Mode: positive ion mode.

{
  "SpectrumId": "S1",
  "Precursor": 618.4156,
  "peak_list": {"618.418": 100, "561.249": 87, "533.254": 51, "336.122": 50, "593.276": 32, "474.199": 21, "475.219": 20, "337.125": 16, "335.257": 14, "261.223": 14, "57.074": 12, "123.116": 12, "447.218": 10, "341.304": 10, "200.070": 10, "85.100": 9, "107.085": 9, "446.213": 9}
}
Small ions: 123.116 C9H15+, 107.085 C8H11+, 85.100 C6H13+. Retention time: 25.3 min.

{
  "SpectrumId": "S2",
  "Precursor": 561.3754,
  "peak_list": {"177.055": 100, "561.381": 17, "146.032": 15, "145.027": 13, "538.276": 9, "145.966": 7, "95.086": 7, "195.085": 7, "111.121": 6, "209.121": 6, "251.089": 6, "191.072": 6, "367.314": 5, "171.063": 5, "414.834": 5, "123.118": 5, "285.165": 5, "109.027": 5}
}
Tentative composition C33H53O7+. Retention time: 25.4 min.
Annotated peaks: m/z 95.086 C7H11+ | m/z 109.027 C6H5O2+ | m/z 145.027 C9H5O2+ | m/z 177.055 C10H9O3+ | m/z 195.085 C7H15O6+ | m/z 285.165 C22H21+ | m/z 561.381 C33H53O7+ (precursor)
Ranked candidates for C33H52O7 [M+H]+: COc1cc(C=CC(=O)OCC2COC(=O)CCCCCCCCCCCCCCCCCCCO2)ccc1O 0.15 | other 0.85

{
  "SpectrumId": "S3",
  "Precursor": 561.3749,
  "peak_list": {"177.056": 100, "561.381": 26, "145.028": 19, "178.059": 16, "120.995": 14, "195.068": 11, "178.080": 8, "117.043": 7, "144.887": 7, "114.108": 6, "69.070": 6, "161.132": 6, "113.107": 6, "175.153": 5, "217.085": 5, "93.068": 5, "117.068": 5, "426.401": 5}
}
Tentative composition C33H53O7+. Retention time: 25.4 min.

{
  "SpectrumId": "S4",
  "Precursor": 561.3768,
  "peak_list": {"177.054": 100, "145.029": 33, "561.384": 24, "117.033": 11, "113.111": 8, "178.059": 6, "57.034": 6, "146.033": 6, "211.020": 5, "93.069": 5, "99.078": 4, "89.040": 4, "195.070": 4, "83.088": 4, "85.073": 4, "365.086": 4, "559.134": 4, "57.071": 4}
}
[M+H]+ of C33H52O7, probably COc1cc(C=CC(=O)OCC2COC(=O)CCCCCCCCCCCCCCCCCCCO2)ccc1O. Retention time: 25.4 min.
Annotated peaks: m/z 57.034 C3H5O+ | m/z 93.069 C7H9+ | m/z 117.033 C8H5O+ | m/z 177.054 C10H9O3+ feruloyl acylium | m/z 561.384 C33H53O7+ (precursor)
Ranked candidates for C33H52O7 [M+H]+: COc1cc(C=CC(=O)OCC2COC(=O)CCCCCCCCCCCCCCCCCCCO2)ccc1O 0.70 | other 0.30

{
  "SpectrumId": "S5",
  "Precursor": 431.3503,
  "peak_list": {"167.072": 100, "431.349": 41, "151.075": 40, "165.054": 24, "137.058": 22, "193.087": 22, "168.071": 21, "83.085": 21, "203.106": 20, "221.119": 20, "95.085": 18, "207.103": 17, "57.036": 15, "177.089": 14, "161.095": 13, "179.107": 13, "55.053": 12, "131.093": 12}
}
Ion formula C28H47O3+; adduct and structure open. This scan alone may not settle the call. Retention time: 25.4 min.

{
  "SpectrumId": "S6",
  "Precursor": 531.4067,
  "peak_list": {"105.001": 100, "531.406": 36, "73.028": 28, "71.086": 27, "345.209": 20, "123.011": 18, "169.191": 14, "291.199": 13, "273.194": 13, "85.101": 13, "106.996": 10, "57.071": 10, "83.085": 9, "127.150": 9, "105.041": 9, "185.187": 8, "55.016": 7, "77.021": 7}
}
[M+H]+ of C30H58O5S; probably CCCCCCCCCCCCOC(=O)CCSCCC(=O)OCCCCCCC(O)CCCCC or a near isomer. Class: Carboxylic acids and derivatives. Retention time: 25.4 min.
Annotated peaks: m/z 57.071 C4H9+ | m/z 71.086 C5H11+ | m/z 73.028 C3H5O2+ | m/z 83.085 C6H11+ | m/z 85.101 C6H13+ | m/z 105.001 C3H5O2S+ | m/z 106.996 C2H3O5+ | m/z 123.011 C3H7O3S+ | m/z 291.199 C15H31O3S+ | m/z 345.209 C18H33O4S+ | m/z 531.406 C30H59O5S+ (precursor)
Ranked candidates for C30H58O5S [M+H]+: Didodecyl 3,3'-sulphinylbispropionate, CCCCCCCCCCCCOC(=O)CC[S+]([O-])CCC(=O)OCCCCCCCCCCCC 0.18 | CCCCCCCCCCCCOC(=O)CCSCCC(=O)OCCCCCCCCCCCCO (in silico) 0.11 | CCCCCCCCCCCCOC(=O)CCSCCC(=O)OCCCCCCC(O)CCCCC 0.05 | CCCCCCCCCCCCOC(=O)CCSCCC(OCCCCCCCCCCCC)=[O+][O-] 0.04 | other 0.62

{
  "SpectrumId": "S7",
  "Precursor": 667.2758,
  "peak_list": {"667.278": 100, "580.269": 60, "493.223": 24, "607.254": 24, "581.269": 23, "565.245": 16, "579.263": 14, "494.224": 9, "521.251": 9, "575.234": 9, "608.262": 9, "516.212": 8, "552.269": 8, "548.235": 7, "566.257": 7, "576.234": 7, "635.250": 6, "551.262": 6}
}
Neutral losses: CH4O to 635.250, C2H4O2 to 607.254. Retention time: 25.4 min.

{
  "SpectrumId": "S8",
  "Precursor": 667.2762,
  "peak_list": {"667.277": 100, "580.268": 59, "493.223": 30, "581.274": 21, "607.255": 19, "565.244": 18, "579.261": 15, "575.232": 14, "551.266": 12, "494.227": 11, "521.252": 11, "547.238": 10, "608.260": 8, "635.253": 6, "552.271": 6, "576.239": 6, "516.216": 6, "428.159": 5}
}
Neutral losses: CH4O to 635.253, C2H4O2 to 607.255. Retention time: 25.4 min.

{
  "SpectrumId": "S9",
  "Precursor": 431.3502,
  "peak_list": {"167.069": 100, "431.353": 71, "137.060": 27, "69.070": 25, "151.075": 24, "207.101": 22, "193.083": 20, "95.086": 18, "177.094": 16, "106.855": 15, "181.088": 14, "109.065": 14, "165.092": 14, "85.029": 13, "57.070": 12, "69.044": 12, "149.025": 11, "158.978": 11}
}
Tentative composition C28H47O3+. Retention time: 25.4 min.
Annotated peaks: m/z 57.070 C4H9+ | m/z 69.070 C5H9+ | m/z 85.029 C4H5O2+ | m/z 95.086 C7H11+ | m/z 109.065 C7H9O+ | m/z 137.060 C8H9O2+ | m/z 151.075 C9H11O2+ | m/z 167.069 C9H11O3+ | m/z 207.101 C12H15O3+ | m/z 431.353 C28H47O3+ (precursor)

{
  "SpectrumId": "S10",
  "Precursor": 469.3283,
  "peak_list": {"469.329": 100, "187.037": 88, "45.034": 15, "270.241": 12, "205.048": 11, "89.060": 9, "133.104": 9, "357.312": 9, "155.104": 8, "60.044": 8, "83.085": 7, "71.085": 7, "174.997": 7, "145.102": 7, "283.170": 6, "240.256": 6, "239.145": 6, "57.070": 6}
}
Tentative composition C28H46NaO4+. This ion alone may not settle the call. Retention time: 25.4 min.
Annotated peaks: m/z 45.034 C2H5O+ | m/z 57.070 C4H9+ | m/z 71.085 C5H11+ | m/z 83.085 C6H11+ | m/z 145.102 C11H13+ | m/z 155.104 C7H16NaO2+ | m/z 469.329 C28H46NaO4+ (precursor)

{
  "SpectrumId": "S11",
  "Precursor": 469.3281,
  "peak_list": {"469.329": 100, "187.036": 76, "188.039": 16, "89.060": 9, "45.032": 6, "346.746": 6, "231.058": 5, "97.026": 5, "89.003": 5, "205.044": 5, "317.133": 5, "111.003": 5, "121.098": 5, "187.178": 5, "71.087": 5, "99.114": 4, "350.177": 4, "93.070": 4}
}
Tentative composition C30H45O4+. This scan alone may not settle the call. Retention time: 25.4 min.

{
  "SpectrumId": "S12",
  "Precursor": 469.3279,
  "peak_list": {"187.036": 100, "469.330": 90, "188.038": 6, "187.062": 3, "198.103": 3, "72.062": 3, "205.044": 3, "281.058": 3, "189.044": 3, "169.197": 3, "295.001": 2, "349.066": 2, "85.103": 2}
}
Tentative composition C30H45O4+. This scan alone may not settle the call. Some main peaks are unassigned, so the spectrum may be mixed. Retention time: 25.5 min.

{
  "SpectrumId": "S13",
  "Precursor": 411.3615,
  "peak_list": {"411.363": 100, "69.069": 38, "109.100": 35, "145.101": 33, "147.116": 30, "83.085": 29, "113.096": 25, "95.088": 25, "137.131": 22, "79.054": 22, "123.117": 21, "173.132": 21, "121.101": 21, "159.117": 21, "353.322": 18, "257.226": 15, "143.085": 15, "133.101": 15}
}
Tentative composition C29H47O+. This scan alone may not settle the call. Retention time: 25.5 min.
Annotated peaks: m/z 69.069 C5H9+ | m/z 79.054 C6H7+ | m/z 83.085 C6H11+ | m/z 109.100 C8H13+ | m/z 113.096 C7H13O+ | m/z 121.101 C9H13+ | m/z 123.117 C9H15+ | m/z 133.101 C10H13+ | m/z 143.085 C11H11+ | m/z 145.101 C11H13+ | m/z 147.116 C11H15+ | m/z 159.117 C12H15+ | m/z 173.132 C13H17+ | m/z 257.226 C19H29+ | m/z 411.363 C29H47O+ (precursor)
Ranked candidates for C29H46O [M+H]+: C=C1CCC(O)CC1=CC=C1CCCC2(C)C1CCC2C(C)C=CC(C)C(C)(C)C 0.17 | C=C1CCC(O)CC1=CC=C1CCCC2(C)C1CCC2C(C)C=CC(CC)C(C)C 0.05 | C=C1CCC(O)CC1=CC=C1CCCC2(C)C1CCC2C(C)C=CC(C)CC(C)C 0.03 | other 0.75

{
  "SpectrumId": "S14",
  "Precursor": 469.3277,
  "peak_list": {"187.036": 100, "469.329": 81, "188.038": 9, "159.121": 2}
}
Tentative composition C30H45O4+. This scan alone may not settle the call. Some main peaks are unassigned, so the spectrum may be mixed. Retention time: 25.5 min.

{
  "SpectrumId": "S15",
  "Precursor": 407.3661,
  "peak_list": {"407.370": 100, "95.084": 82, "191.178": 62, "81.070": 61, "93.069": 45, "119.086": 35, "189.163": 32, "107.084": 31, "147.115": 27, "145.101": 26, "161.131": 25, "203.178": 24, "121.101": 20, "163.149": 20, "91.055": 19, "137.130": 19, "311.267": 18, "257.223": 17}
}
Ranked ion formulas (unconfirmed): C30H47+ 0.65. Under C30H47+: fragments: 203.178 C15H23+, 191.178 C14H23+, 189.163 C14H21+, 161.131 C12H17+, 145.101 C11H13+, 121.101 C9H13+, 119.086 C9H11+, 95.084 C7H11+, 93.069 C7H9+, 91.055 C7H7+, 81.070 C6H9+. Retention time: 25.5 min.

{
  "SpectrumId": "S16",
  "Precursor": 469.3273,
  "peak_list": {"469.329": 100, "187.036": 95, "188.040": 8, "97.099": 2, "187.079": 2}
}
Tentative composition C30H45O4+. This scan alone may not settle the call. Retention time: 25.5 min.

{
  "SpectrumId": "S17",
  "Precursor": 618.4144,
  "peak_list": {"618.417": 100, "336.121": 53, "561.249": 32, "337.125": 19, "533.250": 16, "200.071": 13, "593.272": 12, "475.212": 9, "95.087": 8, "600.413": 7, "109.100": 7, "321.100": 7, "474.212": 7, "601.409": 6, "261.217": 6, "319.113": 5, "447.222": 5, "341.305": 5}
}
No confident match or formula. Retention time: 25.5 min.

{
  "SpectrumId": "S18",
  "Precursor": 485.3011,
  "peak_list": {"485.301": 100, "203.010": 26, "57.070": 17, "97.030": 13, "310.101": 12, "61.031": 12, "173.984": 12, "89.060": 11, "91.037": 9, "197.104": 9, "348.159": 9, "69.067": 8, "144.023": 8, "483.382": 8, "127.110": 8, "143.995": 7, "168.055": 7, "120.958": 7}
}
Tentative composition C28H46KO4+. This ion alone may not settle the call. Retention time: 25.5 min.

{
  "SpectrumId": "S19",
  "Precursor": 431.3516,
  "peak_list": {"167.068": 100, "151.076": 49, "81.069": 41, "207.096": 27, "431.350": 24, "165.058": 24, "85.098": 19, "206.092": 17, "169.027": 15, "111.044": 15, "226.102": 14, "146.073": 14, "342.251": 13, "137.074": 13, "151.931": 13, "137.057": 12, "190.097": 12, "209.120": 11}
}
Ion formula C28H47O3+; adduct and structure open. This scan alone may not settle the call. Some main peaks are unassigned, so the spectrum may be mixed. Retention time: 25.6 min.

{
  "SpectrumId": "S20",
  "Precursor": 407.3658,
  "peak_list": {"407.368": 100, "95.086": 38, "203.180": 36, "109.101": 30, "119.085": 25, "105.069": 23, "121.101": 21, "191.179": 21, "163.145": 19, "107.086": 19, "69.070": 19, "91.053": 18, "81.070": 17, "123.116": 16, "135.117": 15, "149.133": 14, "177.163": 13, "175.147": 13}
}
Tentative composition C30H47+. Retention time: 25.6 min.
Annotated peaks: m/z 69.070 C5H9+ | m/z 81.070 C6H9+ | m/z 95.086 C7H11+ | m/z 105.069 C8H9+ | m/z 107.086 C8H11+ | m/z 109.101 C8H13+ | m/z 119.085 C9H11+ | m/z 121.101 C9H13+ | m/z 123.116 C9H15+ | m/z 135.117 C10H15+ | m/z 149.133 C11H17+ | m/z 175.147 C13H19+ | m/z 177.163 C13H21+ | m/z 191.179 C14H23+ | m/z 203.180 C15H23+ | m/z 407.368 C30H47+ (precursor)
Ranked candidates for C30H50O2 [M+H-2H2O]+: Betulin, C=C(C)C1CCC2(CO)CCC3(C)C(CCC4C5(C)CCC(O)C(C)(C)C5CCC43C)C12 0.10 | other 0.90

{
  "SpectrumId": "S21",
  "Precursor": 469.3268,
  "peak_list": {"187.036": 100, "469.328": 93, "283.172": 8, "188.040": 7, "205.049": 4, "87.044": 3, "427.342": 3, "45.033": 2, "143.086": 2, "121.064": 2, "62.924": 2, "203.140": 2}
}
Tentative composition C28H46NaO4+. This ion alone may not settle the call. Retention time: 25.7 min.
Annotated peaks: m/z 187.036 C9H8NaO3+ | m/z 469.328 C28H46NaO4+ (precursor)

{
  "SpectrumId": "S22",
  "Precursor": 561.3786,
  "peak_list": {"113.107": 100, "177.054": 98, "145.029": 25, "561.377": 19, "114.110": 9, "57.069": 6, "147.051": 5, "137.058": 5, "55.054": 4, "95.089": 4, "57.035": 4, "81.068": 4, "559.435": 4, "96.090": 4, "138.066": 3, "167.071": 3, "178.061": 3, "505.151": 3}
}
Tentative composition C33H53O7+. Retention time: 25.7 min.
Annotated peaks: m/z 55.054 C4H7+ | m/z 57.069 C4H9+ | m/z 145.029 C9H5O2+ | m/z 177.054 C10H9O3+ | m/z 561.377 C33H53O7+ (precursor)

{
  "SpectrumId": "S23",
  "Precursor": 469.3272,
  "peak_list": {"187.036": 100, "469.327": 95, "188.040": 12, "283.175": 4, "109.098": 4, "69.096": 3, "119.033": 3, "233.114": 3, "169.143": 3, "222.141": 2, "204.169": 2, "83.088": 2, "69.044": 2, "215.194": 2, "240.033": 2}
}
Tentative composition C28H46NaO4+. This ion alone may not settle the call. Retention time: 25.7 min.
Annotated peaks: m/z 187.036 C9H8NaO3+ | m/z 469.327 C28H46NaO4+ (precursor)

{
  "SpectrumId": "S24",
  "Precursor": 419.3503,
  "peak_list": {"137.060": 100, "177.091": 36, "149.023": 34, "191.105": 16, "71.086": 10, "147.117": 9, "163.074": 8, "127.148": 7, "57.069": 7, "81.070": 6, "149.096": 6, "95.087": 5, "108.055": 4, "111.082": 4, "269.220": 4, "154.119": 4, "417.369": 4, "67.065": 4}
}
Ion C27H47O3+, likely [M+H]+ of C27H46O3; structure open. Class: Prenol lipids. Retention time: 25.7 min.
Annotated peaks: m/z 57.069 C4H9+ | m/z 71.086 C5H11+ | m/z 81.070 C6H9+ | m/z 127.148 C9H19+ | m/z 137.060 C8H9O2+ | m/z 147.117 C11H15+ | m/z 149.096 C10H13O+ | m/z 163.074 C10H11O2+ | m/z 177.091 C11H13O2+
Ranked candidates for C27H46O3 [M+H]+: Cc1cc(O)cc2c1OC(C)(CCCC(C)CCCC(C)CCCC(C)CO)CC2 0.10 | other 0.90

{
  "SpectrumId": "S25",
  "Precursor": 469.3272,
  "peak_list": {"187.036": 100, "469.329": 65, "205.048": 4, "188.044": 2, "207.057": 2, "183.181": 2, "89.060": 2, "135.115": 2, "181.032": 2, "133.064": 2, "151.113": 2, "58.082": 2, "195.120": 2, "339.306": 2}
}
Tentative composition C28H46NaO4+. This ion alone may not settle the call. Retention time: 25.7 min.
Annotated peaks: m/z 187.036 C9H8NaO3+ | m/z 469.329 C28H46NaO4+ (precursor)

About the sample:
Species: Nepenthes x ventrata
Mass spectrometer: Bruker Daltonics maXis series
Material: leaf blade
Time: 72 h
Method: concentrated injection, positive mode
Extract: polar (methanol buffer)
Treatment: fed Drosophila melanogaster
Data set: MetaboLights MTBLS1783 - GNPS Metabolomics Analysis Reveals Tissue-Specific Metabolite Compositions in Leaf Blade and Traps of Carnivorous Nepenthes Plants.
